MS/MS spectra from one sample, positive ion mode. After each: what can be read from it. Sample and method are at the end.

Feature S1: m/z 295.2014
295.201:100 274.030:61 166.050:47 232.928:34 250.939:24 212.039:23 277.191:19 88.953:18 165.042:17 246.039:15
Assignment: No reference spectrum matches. No formula scored well. Losses from the precursor: H2O to 277.191. RT = 2.5 min

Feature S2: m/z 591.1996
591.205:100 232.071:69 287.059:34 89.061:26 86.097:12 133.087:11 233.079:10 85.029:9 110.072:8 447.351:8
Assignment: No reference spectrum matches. No formula scored well. Small ions: 86.097 C5H12N+, 85.029 C4H5O2+. Possible markers: 86.097 (leucine or isoleucine immonium). RT = 2.6 min

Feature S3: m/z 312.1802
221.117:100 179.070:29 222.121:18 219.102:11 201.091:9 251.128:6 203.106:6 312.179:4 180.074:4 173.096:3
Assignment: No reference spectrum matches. Ranked ion formulas (unconfirmed): C16H26NO5+ (69% of fragment height). Under C16H26NO5+: fragments: 251.128 C14H19O4+, 221.117 C13H17O3+, 219.102 C13H15O3+, 203.106 C13H15O2+, 201.091 C13H13O2+, 179.070 C10H11O3+. Losses from the precursor: C3H9NO2 to 221.117. RT = 2.7 min

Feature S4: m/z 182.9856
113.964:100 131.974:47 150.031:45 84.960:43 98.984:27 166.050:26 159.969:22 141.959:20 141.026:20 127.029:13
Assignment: Reads as inorganic or metal-containing ion. Estimated probability 0.80. RT = 2.7 min

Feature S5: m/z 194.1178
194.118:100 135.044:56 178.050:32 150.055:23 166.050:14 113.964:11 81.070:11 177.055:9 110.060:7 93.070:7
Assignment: Likely formula C11H15NO2 ([M+H]+, ion C11H16NO2+). Estimated probability 0.70. RT = 2.7 min.
Peaks:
  194.118: C11H16NO2+ (precursor)
  150.055: C8H8NO2+ (loss of C3H8)
  135.044: C8H7O2+ (loss of C3H9N)
  110.060: C6H8NO+ (loss of C5H8O)
  93.070: C7H9+ (loss of C4H7NO2)
  81.070: C6H9+ (loss of C5H7NO2)

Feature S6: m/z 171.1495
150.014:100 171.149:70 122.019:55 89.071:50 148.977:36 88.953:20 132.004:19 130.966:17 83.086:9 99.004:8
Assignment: Tentative composition C9H19N2O+. Possibly formed in the source. Some main peaks are unassigned, so the spectrum may be mixed. RT = 2.7 min

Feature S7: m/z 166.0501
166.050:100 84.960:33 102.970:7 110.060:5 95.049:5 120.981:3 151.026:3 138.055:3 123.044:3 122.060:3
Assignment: Likely calcium adduct ion: CaC2H12N3O3+. Estimated probability 0.59. RT = 2.8 min

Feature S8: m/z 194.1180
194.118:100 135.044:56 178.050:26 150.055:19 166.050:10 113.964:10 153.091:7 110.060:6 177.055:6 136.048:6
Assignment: Likely formula C11H15NO2 ([M+H]+, ion C11H16NO2+). Estimated probability 0.72. RT = 2.8 min.
Peaks:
  194.118: C11H16NO2+ (precursor)
  153.091: C9H13O2+ (loss of C2H3N)
  150.055: C8H8NO2+ (loss of C3H8)
  135.044: C8H7O2+ (loss of C3H9N)
  110.060: C6H8NO+ (loss of C5H8O)

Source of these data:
Organism: Zea mays with Bacillus subtilis
Mass spectrometer: Q-Exactive
Preparation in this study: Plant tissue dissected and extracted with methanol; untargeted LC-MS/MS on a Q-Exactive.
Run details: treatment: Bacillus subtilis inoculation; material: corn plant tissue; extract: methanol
Dataset: Corn-Bacillus Interaction V
MassIVE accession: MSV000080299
